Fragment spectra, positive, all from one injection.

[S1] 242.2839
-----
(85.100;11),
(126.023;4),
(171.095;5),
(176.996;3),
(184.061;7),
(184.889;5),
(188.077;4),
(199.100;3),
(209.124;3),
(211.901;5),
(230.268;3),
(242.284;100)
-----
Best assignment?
Ion formula probably C16H36N+. Observed at 8.8 min.

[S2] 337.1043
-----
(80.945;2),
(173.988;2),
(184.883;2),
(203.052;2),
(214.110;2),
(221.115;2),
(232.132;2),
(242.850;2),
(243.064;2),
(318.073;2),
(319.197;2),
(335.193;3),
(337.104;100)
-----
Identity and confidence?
Ion formula probably C18H18NaO5+. This scan alone may not settle the call. Observed at 9.0 min.

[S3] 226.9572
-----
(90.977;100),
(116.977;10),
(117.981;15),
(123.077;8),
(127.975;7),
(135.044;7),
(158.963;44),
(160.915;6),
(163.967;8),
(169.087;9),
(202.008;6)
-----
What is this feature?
Reads as inorganic or metal-containing ion. Observed at 9.0 min.

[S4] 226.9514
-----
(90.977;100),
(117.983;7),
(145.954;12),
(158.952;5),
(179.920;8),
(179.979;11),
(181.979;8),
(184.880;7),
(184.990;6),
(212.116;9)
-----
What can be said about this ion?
Reads as inorganic or metal-containing ion. Observed at 9.0 min.

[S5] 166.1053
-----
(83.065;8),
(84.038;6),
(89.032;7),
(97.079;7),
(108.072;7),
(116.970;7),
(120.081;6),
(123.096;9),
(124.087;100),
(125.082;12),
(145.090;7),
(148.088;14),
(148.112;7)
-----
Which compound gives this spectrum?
Unknown. Observed at 9.0 min.

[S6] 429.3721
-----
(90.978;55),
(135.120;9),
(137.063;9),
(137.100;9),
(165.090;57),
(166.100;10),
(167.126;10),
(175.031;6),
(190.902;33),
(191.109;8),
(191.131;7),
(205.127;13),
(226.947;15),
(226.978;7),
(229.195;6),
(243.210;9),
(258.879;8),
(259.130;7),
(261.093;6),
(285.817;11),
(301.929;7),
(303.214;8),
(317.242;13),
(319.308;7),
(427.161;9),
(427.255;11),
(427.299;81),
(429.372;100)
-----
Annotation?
Ion formula C29H49O2+; adduct and structure open. This scan alone may not settle the call. Much of the strong signal is not assigned to this ion. Observed at 9.1 min.

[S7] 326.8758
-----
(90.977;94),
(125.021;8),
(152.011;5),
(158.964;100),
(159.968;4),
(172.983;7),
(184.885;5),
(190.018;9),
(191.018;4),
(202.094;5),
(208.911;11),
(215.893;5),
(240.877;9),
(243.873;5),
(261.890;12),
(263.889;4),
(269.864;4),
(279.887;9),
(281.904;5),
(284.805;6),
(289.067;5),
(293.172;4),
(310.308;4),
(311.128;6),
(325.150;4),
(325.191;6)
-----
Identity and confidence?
Reads as inorganic or metal-containing ion. Observed at 9.2 min.

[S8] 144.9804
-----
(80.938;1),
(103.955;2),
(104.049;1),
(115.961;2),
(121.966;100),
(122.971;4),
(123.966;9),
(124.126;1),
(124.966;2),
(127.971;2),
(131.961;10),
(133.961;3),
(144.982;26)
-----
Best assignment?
Reads as inorganic or metal-containing ion. Observed at 9.2 min.

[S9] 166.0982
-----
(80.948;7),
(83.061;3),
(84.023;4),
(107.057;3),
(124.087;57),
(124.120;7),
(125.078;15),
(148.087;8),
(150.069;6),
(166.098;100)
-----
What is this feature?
Ion formula probably C8H12N3O+. This scan alone may not settle the call. Observed at 9.3 min.
Structure candidates for C8H11N3O [M+H]+, most likely first: N-(2,5-dimethylpyrimidin-4-yl)acetamide, CC(=O)Nc1nc(C)ncc1C (in silico), p=0.04; N-(2,6-dimethylpyrimidin-4-yl)acetamide, CC(=O)Nc1cc(C)nc(C)n1 (in silico), p=0.03; N-(4,6-dimethylpyrimidin-2-yl)acetamide, CC(=O)Nc1nc(C)cc(C)n1, p=0.03; none of these, p=0.90
Fragment ions: 166.098 precursor; 148.087 C8H10N3+; 124.087 C6H10N3+; 83.061 C4H7N2+

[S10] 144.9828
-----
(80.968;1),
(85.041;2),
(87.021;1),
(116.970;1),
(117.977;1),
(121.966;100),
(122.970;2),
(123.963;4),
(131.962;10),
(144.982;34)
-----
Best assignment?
Reads as inorganic or metal-containing ion. Observed at 9.3 min.

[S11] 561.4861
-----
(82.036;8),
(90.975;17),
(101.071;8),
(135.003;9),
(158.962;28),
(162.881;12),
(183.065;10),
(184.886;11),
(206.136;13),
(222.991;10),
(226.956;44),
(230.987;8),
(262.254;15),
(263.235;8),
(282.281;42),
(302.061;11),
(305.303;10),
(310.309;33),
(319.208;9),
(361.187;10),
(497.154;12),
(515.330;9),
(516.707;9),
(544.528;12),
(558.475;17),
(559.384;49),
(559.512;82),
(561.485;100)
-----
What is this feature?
Ion formula C34H66NaO4+; adduct and structure open. This ion alone may not settle the call. Much of the strong signal is not assigned to this ion. Observed at 9.3 min.

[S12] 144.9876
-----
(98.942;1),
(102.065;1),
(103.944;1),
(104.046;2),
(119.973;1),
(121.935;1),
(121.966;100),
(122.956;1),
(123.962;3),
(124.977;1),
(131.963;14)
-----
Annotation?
Reads as inorganic or metal-containing ion. Observed at 9.3 min.

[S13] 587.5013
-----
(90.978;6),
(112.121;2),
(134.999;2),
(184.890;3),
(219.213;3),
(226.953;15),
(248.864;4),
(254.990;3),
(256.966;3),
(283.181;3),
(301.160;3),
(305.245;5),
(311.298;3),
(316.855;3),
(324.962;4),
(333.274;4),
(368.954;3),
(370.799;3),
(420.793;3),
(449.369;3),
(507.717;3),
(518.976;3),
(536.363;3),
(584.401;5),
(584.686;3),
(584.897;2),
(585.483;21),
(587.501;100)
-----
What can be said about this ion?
Ion formula probably C36H68NaO4+. This scan alone may not settle the call. Observed at 9.4 min.

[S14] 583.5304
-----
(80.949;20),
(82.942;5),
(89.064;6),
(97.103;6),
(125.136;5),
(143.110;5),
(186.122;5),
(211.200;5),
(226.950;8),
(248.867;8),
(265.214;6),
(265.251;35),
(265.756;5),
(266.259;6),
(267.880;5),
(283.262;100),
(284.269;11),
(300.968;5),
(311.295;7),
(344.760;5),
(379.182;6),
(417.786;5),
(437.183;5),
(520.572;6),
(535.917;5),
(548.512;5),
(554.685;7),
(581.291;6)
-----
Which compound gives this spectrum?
Ion formula probably C36H71O5+. Observed at 9.4 min.

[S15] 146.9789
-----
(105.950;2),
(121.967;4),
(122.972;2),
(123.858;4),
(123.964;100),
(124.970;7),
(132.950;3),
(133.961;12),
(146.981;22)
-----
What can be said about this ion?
Reads as inorganic or metal-containing ion. Observed at 9.4 min.

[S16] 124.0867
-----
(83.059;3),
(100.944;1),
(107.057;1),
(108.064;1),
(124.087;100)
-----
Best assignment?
Ion formula C6H10N3+; adduct and structure open. Observed at 9.4 min.

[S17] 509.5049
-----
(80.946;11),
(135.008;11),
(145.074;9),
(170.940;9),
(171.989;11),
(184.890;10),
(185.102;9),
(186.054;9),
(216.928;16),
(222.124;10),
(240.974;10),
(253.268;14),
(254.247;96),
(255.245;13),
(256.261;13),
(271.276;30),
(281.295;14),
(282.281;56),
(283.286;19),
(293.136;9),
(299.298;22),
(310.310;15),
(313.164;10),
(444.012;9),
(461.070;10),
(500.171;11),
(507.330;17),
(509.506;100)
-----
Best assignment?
Ion formula C32H65N2O2+; adduct and structure open. This scan alone may not settle the call. Observed at 9.6 min.

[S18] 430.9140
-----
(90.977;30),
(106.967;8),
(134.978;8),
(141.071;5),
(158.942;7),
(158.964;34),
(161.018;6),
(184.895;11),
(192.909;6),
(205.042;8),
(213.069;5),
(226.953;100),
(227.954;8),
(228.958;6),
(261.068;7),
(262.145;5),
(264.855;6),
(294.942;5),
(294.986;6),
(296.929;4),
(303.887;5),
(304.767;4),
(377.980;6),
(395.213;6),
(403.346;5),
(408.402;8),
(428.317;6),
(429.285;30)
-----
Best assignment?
Reads as inorganic or metal-containing ion. This scan alone may not settle the call. Observed at 9.6 min.

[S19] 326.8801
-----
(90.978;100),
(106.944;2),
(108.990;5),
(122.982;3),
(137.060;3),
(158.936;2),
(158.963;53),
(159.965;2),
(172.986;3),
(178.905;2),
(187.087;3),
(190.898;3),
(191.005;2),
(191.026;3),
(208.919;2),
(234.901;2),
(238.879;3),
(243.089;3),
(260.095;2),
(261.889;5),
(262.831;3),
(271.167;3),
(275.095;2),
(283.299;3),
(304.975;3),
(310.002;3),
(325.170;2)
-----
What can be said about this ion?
Likely salt cluster ion: C2H6O6Cl2Na4K+. Observed at 9.7 min.

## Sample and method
Organism or sample type: Homo sapiens
Acquired on: impact
Method: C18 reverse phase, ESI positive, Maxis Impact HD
Material: feces
Extract: ethanol-water (9:1)
Time: day 12
Clinical group: healthy
Data set: Malawi Legume Study
MassIVE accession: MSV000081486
